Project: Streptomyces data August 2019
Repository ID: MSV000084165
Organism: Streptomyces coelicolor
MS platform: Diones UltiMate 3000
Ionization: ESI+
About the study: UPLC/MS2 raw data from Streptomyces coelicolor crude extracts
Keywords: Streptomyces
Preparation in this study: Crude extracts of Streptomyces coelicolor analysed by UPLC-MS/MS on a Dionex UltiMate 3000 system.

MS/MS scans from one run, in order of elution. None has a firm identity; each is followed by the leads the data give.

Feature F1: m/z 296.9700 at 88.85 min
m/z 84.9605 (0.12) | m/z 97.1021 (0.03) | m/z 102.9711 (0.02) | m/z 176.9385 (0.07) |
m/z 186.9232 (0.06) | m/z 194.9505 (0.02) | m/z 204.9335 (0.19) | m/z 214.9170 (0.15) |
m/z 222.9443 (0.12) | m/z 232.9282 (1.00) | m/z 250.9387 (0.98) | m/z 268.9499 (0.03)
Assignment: Reads as inorganic or metal-containing ion.

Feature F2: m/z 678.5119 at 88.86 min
m/z 57.0709 (0.20) [C4H9+] | m/z 69.0709 (0.09) [C5H9+] | m/z 71.0864 (0.18) [C5H11+] | m/z 81.0709 (0.18) [C6H9+] |
m/z 83.0863 (0.20) [C6H11+] | m/z 85.1021 (0.07) [C6H13+] | m/z 95.0862 (0.25) [C7H11+] | m/z 97.1020 (0.15) [C7H13+] |
m/z 109.1019 (0.18) [C8H13+] | m/z 111.1174 (0.05) [C8H15+] | m/z 123.1174 (0.16) [C9H15+] | m/z 137.1323 (0.07) [C10H17+] |
m/z 194.0147 (0.03) | m/z 244.1123 (0.04) | m/z 281.2607 (0.04) | m/z 537.4872 (1.00)
Assignment: The ion is C36H73NO8P+. Likely class: Glycerophospholipids.

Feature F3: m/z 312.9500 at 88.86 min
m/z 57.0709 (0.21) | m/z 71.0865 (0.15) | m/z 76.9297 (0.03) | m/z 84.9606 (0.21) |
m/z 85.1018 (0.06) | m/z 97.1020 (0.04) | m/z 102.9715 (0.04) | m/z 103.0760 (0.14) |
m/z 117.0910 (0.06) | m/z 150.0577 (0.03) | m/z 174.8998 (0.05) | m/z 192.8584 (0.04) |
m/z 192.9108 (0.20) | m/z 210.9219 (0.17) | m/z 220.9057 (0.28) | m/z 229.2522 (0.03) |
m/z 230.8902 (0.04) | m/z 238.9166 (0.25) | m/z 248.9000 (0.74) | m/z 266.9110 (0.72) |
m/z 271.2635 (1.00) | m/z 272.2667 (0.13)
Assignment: By mass alone: 103.0760 C5H11O2+, 85.1018 C6H13+, 71.0865 C5H11+.
